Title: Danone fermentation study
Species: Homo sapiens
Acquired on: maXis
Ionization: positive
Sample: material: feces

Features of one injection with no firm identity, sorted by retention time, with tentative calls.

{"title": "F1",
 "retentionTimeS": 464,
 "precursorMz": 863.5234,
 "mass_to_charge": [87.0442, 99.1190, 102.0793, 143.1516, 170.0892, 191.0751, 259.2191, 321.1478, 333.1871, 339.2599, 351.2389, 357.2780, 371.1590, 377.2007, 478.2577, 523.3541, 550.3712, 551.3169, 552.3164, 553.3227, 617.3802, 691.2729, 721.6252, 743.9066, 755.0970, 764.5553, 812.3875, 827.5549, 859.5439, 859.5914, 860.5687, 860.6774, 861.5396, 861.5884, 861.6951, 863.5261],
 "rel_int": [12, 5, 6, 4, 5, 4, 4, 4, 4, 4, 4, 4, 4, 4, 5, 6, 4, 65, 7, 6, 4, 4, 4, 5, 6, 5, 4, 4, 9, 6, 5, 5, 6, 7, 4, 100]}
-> Fragments with one fitting formula: 87.0442 C4H7O2+. No formula scored well. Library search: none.

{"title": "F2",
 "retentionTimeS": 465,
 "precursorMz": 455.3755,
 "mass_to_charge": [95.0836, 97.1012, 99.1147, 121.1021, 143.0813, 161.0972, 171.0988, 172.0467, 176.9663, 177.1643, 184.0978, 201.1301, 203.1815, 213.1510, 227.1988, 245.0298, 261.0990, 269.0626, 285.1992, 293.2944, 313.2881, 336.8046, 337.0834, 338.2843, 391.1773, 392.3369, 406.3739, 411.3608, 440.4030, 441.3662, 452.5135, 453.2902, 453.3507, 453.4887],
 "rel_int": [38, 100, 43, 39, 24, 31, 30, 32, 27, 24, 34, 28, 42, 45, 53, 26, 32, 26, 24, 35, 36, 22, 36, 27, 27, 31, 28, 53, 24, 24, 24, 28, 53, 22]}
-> Fragments with one fitting formula: 143.0813 C6H11N2O2+, 97.1012 C7H13+. No formula scored well. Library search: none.

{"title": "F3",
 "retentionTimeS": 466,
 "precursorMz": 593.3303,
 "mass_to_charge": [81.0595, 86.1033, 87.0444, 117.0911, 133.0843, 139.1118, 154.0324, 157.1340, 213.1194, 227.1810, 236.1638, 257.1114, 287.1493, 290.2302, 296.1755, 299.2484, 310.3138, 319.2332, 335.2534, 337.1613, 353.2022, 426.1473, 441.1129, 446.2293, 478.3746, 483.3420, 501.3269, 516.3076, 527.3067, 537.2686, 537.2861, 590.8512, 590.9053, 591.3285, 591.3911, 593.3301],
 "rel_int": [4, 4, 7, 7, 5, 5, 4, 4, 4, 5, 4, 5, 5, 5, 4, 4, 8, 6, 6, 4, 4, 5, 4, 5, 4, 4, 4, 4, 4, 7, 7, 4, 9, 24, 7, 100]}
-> Neutral losses: C4H8 to 537.2686. Fragments with one fitting formula: 157.1340 C8H17N2O+, 139.1118 C9H15O+, 117.0911 C6H13O2+, 87.0444 C4H7O2+. No formula scored well. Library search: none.

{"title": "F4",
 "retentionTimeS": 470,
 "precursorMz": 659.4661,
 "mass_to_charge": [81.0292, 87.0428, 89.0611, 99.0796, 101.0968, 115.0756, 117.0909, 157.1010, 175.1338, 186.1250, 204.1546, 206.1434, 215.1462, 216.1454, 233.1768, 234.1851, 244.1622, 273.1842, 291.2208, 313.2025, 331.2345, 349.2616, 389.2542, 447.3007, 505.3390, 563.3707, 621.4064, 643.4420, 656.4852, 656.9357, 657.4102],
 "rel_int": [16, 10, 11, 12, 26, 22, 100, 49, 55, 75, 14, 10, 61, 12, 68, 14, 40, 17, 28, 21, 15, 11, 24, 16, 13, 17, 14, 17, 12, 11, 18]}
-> Fragments with one fitting formula: 157.1010 C12H13+, 115.0756 C6H11O2+, 101.0968 C6H13O+. No formula scored well. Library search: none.

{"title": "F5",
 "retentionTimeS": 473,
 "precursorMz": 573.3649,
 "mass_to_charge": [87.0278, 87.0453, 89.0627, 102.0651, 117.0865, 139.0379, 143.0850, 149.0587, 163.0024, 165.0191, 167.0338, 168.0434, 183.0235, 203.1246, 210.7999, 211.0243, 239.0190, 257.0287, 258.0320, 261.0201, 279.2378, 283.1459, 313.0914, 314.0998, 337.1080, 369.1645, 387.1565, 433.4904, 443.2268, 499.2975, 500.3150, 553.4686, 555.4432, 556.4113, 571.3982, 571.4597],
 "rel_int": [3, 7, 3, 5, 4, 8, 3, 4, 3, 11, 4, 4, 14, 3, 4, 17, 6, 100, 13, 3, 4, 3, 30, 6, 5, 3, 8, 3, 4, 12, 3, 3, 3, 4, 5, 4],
 "label": ["", "", "", "", "", "C7H7O3+", "", "", "", "", "", "", "", "", "", "C9H7O6+", "C10H7O7+", "C10H9O8+", "", "", "", "", "C14H17O8+", "", "", "", "", "", "C22H35O9+", "", "", "", "", "", "", ""]}
-> Tentative composition C30H53O10+. (p = 0.74)

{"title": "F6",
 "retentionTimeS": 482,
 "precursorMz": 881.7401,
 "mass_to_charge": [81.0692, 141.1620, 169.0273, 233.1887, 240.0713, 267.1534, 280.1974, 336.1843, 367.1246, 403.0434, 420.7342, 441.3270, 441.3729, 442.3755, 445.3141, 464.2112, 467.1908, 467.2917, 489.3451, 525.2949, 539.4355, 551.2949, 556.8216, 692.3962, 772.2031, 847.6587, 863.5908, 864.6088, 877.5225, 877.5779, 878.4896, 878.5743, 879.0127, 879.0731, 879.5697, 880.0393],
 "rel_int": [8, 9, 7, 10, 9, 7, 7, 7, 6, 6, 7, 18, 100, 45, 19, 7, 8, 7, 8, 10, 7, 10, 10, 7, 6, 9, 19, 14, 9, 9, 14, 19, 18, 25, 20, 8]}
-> Tentative composition C60H97O4+. This scan alone may not settle the call. Some main peaks are unassigned, so the spectrum may be mixed.

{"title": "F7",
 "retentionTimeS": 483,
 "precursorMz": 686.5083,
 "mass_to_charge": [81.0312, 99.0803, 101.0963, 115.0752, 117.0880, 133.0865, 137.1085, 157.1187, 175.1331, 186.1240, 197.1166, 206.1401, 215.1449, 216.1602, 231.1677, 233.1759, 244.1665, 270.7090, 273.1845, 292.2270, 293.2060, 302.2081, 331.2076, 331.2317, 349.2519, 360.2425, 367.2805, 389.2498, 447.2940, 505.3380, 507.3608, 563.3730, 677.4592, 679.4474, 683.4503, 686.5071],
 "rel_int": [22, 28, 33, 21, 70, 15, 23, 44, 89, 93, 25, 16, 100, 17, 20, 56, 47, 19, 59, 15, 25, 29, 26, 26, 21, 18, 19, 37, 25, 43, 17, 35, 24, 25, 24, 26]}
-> Fragments with one fitting formula: 133.0865 C6H13O3+, 101.0963 C6H13O+. Possible markers: 133.0865 (polyethylene glycol unit). No formula scored well. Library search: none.

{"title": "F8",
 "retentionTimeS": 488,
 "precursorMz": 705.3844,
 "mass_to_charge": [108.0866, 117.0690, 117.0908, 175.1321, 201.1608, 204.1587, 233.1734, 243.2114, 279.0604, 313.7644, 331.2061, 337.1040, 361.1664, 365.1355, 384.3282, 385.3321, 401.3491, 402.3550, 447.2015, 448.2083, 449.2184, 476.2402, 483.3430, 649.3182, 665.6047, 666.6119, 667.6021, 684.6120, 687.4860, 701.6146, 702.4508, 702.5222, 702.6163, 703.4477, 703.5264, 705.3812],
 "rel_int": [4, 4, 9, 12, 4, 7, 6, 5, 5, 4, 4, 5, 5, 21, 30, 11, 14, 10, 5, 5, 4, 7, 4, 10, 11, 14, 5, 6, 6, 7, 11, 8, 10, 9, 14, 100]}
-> Tentative composition C36H58NaO12+. This scan alone may not settle the call.

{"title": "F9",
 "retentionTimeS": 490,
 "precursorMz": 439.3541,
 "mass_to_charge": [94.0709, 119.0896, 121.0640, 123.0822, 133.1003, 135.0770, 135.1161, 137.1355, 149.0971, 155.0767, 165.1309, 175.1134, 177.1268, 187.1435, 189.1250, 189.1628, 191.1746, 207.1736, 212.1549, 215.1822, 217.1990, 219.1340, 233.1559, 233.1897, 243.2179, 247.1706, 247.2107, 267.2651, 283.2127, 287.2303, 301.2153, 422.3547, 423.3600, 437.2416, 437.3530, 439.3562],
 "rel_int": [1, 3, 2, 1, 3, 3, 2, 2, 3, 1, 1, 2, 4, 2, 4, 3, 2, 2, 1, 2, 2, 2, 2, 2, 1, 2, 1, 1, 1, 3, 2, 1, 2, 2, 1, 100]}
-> Ion formula C30H47O2+; adduct and structure open. This scan alone may not settle the call.

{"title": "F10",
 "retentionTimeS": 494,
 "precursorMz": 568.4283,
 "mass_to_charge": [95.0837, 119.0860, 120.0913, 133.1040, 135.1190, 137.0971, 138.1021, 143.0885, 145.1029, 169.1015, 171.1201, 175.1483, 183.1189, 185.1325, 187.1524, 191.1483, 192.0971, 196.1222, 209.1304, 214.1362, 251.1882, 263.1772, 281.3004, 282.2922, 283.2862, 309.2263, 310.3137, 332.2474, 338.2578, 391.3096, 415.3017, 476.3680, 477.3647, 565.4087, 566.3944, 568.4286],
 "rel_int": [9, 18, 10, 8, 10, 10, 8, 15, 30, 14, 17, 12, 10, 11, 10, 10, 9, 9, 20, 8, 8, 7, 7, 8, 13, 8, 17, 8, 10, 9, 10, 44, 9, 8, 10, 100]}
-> Neutral losses: C3H9NO2 to 477.3647. Fragments with one fitting formula: 169.1015 C13H13+, 138.1021 C7H12N3+, 119.0860 C9H11+. No formula scored well. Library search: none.

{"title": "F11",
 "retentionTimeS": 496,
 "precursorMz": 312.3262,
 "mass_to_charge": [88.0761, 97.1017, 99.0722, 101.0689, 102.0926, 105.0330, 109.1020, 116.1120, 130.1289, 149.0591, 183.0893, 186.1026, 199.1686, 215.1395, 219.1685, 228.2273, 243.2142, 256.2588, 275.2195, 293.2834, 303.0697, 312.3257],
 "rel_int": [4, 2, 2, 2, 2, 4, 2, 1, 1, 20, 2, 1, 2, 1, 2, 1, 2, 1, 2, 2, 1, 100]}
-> Tentative composition C20H42NO+. This scan alone may not settle the call.

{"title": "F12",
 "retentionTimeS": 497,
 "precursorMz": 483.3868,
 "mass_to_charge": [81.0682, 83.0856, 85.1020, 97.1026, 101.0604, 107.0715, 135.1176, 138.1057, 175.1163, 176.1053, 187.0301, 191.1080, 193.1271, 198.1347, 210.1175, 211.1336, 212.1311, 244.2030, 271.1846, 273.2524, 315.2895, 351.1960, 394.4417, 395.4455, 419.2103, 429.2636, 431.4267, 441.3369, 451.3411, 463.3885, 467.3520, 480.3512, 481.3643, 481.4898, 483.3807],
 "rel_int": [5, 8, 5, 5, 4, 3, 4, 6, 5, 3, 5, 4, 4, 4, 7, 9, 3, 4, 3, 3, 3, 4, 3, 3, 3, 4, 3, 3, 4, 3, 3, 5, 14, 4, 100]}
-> Fragments with one fitting formula: 135.1176 C10H15+, 101.0604 C5H9O2+, 83.0856 C6H11+. No formula scored well. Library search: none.

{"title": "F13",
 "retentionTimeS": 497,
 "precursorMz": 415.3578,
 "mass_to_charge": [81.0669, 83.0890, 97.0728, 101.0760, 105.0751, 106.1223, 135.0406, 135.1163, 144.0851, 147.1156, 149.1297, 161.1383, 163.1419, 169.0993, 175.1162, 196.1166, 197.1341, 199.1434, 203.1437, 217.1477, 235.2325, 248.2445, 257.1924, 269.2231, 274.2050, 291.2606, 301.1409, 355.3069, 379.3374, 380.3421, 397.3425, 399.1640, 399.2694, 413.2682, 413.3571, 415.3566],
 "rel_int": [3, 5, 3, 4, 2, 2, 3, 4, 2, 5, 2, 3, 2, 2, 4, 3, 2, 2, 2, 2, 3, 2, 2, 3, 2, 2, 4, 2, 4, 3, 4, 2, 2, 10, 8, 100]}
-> Tentative composition C28H47O2+. This scan alone may not settle the call.

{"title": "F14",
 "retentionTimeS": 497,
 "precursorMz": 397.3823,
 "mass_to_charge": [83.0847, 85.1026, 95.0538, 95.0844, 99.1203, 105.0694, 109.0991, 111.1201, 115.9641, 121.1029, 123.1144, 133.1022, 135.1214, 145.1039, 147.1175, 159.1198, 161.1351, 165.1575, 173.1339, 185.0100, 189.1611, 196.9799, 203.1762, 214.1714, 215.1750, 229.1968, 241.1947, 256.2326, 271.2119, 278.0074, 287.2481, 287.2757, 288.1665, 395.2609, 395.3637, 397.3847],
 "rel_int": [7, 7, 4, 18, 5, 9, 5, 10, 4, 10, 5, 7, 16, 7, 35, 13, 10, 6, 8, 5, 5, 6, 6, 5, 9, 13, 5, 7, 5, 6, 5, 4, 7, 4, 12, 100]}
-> Tentative composition C29H49+.

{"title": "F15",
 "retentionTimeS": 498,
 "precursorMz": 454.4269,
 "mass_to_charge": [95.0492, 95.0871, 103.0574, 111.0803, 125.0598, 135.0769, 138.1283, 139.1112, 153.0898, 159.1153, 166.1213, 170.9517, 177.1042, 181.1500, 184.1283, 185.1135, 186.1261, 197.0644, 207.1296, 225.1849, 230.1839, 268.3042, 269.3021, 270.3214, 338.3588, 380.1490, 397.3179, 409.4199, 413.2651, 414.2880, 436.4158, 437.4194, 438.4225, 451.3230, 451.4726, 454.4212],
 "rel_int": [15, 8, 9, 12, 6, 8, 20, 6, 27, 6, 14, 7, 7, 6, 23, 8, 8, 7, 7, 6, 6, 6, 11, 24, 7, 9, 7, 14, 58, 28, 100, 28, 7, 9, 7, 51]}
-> Neutral losses: H2O to 436.4158. Fragments with one fitting formula: 138.1283 C9H16N+, 125.0598 C7H9O2+, 95.0492 C6H7O+. No formula scored well. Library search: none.
